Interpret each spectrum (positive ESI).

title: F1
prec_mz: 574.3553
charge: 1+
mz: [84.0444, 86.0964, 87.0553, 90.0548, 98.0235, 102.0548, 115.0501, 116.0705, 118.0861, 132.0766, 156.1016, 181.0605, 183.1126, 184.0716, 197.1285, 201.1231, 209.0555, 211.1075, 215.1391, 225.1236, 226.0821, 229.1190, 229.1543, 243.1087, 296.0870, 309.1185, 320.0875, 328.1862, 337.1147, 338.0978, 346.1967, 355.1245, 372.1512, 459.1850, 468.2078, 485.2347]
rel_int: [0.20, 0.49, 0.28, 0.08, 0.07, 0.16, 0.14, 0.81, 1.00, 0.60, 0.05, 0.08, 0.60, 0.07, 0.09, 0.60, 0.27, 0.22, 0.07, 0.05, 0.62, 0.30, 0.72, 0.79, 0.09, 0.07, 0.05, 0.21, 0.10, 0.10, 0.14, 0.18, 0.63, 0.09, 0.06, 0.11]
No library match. Formula: undetermined. Small ions: 118.0861 C5H12NO2+, 116.0705 C5H10NO2+, 115.0501 C4H7N2O2+, 102.0548 C4H8NO2+, 98.0235 C4H4NO2+, 90.0548 C3H8NO2+, 87.0553 C3H7N2O+, 86.0964 C5H12N+, 84.0444 C4H6NO+. Often a marker: 84.0444 (glutamate or glutamine fragment); isomers are possible. Observed at 0.9 min.

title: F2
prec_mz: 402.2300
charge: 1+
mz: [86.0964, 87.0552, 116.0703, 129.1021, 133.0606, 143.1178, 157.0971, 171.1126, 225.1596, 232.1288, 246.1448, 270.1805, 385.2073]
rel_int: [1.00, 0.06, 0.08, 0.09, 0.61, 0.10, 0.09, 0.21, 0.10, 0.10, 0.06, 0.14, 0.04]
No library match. Formula: undetermined. Small ions: 116.0703 C5H10NO2+, 87.0552 C3H7N2O+, 86.0964 C5H12N+. Often a marker: 86.0964 (leucine or isoleucine immonium); isomers are possible. Observed at 1.2 min.

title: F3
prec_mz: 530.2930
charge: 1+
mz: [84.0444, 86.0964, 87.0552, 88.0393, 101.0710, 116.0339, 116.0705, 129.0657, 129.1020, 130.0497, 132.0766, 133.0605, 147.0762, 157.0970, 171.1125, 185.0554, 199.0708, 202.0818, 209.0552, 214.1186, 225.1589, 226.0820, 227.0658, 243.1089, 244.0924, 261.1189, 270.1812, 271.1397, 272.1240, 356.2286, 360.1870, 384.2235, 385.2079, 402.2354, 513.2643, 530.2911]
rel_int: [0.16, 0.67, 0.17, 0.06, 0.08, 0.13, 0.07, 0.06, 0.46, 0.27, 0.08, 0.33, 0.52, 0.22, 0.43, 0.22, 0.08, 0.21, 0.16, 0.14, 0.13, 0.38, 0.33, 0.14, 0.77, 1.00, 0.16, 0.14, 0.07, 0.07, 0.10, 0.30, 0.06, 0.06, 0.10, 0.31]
[M+H]+ of C22H39N7O8; a weak lead is CCC(C)C(N)C(=O)NCC(=O)NC(C(=O)NC(CC(N)=O)C(=O)NC(CCC(N)=O)C(=O)O)C(C)C or something close to it. Likely class: Polypeptides. Observed at 1.1 min.
Assigned peaks: m/z 84.0444 C4H6NO+ | m/z 86.0964 C5H12N+ | m/z 87.0552 C3H7N2O+ | m/z 88.0393 C3H6NO2+ | m/z 101.0710 C4H9N2O+ | m/z 116.0339 C4H6NO3+ | m/z 116.0705 C5H10NO2+ | m/z 129.0657 C5H9N2O2+ | m/z 129.1020 C6H13N2O+ | m/z 130.0497 C5H8NO3+ | m/z 132.0766 C4H10N3O2+ | m/z 133.0605 C4H9N2O3+ | m/z 147.0762 C5H11N2O3+ | m/z 157.0970 C7H13N2O2+ | m/z 171.1125 C8H15N2O2+ | m/z 185.0554 C7H9N2O4+ | m/z 199.0708 C8H11N2O4+ | m/z 202.0818 C7H12N3O4+ | m/z 209.0552 C9H9N2O4+ | m/z 214.1186 C9H16N3O3+ | m/z 225.1589 C12H21N2O2+ | m/z 227.0658 C9H11N2O5+ | m/z 243.1089 C9H15N4O4+ | m/z 261.1189 C9H17N4O5+ | m/z 270.1812 C13H24N3O3+ | m/z 360.1870 C14H26N5O6+ | m/z 384.2235 C17H30N5O5+ | m/z 385.2079 C17H29N4O6+ | m/z 402.2354 C17H32N5O6+ | m/z 513.2643 C22H37N6O8+ | m/z 530.2911 precursor
Possible structures for C22H39N7O8 [M+H]+ (probability): CCC(C)C(N)C(=O)NCC(=O)NC(C(=O)NC(CC(N)=O)C(=O)NC(CCC(N)=O)C(=O)O)C(C)C 0.11 | CC(C)CC(N)C(=O)NCC(=O)NC(C(=O)NC(CC(N)=O)C(=O)NC(CCC(N)=O)C(=O)O)C(C)C (in silico) 0.03 | something else 0.86

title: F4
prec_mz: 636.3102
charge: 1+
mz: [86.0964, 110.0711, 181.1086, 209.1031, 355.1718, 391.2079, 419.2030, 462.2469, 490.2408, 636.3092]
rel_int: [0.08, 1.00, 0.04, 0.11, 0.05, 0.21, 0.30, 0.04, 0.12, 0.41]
Ion C27H42N9O9+, likely [M+H]+ of C27H41N9O9; structure open. Observed at 1.2 min.
Assigned peaks: m/z 86.0964 C5H12N+ | m/z 110.0711 C5H8N3+ | m/z 181.1086 C8H13N4O+ | m/z 209.1031 C9H13N4O2+ | m/z 636.3092 precursor

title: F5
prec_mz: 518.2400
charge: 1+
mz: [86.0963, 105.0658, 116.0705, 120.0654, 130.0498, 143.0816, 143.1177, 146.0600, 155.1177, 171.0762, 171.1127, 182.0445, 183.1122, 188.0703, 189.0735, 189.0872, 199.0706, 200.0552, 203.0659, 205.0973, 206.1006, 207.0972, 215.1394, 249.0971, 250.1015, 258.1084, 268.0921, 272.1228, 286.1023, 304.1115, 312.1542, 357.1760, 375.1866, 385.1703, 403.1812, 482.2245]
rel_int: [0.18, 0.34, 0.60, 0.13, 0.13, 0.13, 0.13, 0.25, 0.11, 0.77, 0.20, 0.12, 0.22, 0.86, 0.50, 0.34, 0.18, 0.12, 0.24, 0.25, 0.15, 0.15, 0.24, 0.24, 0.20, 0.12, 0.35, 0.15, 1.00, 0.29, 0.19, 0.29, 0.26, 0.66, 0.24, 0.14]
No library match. Formula: undetermined. Small ions: 171.0762 C7H11N2O3+, 130.0498 C5H8NO3+, 120.0654 C4H10NO3+, 116.0705 C5H10NO2+, 105.0658 C3H9N2O2+, 86.0963 C5H12N+. Often a marker: 86.0963 (leucine or isoleucine immonium); isomers are possible. Observed at 1.1 min.

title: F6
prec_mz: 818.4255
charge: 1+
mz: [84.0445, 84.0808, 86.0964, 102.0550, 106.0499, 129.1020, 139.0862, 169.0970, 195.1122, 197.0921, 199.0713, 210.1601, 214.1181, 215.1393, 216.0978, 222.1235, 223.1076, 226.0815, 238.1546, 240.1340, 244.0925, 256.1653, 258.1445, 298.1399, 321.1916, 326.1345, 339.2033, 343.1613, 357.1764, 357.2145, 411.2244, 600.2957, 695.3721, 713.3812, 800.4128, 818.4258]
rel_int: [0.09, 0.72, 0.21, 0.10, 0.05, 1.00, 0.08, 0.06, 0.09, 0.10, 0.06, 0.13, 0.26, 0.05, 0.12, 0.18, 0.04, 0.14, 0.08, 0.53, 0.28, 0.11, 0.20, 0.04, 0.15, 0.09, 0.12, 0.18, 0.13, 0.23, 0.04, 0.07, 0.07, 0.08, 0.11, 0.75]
Ion C34H60N9O14+, likely [2M+NH4]+ of C17H28N4O7; structure open. Likely class: Carboxylic acids and derivatives. This ion alone may not settle the call. Observed at 1.3 min.
Assigned peaks: m/z 84.0445 C4H6NO+ | m/z 84.0808 C5H10N+ | m/z 86.0964 C5H12N+ | m/z 102.0550 C4H8NO2+ | m/z 106.0499 C3H8NO3+ | m/z 129.1020 C6H13N2O+ | m/z 139.0862 C7H11N2O+ | m/z 169.0970 C8H13N2O2+ | m/z 195.1122 C10H15N2O2+ | m/z 197.0921 C9H13N2O3+ | m/z 210.1601 C11H20N3O+ | m/z 214.1181 C9H16N3O3+ | m/z 215.1393 C10H19N2O3+ | m/z 222.1235 C11H16N3O2+ | m/z 223.1076 C11H15N2O3+ | m/z 226.0815 C9H12N3O4+ | m/z 238.1546 C12H20N3O2+ | m/z 240.1340 C11H18N3O3+ | m/z 256.1653 C12H22N3O3+ | m/z 713.3812 C31H53N8O11+ | m/z 800.4128 C34H58N9O13+ | m/z 818.4258 precursor

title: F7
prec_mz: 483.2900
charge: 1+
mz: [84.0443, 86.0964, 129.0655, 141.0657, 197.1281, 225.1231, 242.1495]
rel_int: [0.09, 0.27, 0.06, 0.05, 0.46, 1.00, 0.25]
Tentative composition C22H39N6O6+. Observed at 1.2 min.
Assigned peaks: m/z 84.0443 C4H6NO+ | m/z 86.0964 C5H12N+ | m/z 129.0655 C5H9N2O2+ | m/z 141.0657 C6H9N2O2+ | m/z 197.1281 C10H17N2O2+ | m/z 225.1231 C11H17N2O3+ | m/z 242.1495 C11H20N3O3+
Possible structures for C11H19N3O3 [2M+H]+ (probability): CC(C)CC(NC(=O)C1CCC(=O)N1)C(N)=O 0.30 | CC(C)CC1NC(=O)C(CCC(N)=O)NC1=O 0.12 | something else 0.58

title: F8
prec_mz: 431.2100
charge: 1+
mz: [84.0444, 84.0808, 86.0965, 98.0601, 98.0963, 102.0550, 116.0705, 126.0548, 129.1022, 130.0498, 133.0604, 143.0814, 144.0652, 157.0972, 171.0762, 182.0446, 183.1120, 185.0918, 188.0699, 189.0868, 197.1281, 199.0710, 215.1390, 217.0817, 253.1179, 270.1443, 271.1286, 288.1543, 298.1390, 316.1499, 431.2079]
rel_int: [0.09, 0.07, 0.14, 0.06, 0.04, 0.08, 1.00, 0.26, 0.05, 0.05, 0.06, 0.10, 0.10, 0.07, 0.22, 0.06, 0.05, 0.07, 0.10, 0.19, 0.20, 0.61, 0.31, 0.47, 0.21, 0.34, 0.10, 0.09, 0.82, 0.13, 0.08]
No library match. Formula: undetermined. Small ions: 171.0762 C7H11N2O3+, 144.0652 C6H10NO3+, 143.0814 C6H11N2O2+, 116.0705 C5H10NO2+, 102.0550 C4H8NO2+, 98.0601 C5H8NO+, 86.0965 C5H12N+, 84.0808 C5H10N+, 84.0444 C4H6NO+. Observed at 1.2 min.

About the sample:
Source: Bacillus cereus
MS platform: Q Exactive
Preparation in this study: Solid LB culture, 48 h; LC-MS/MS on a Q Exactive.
Sample metadata: time: 48 h; strain: AH187; medium: LB agar; genotype: cesD mutant
Title: Baccereus
Tags: Bacillus cereus mutants
Repository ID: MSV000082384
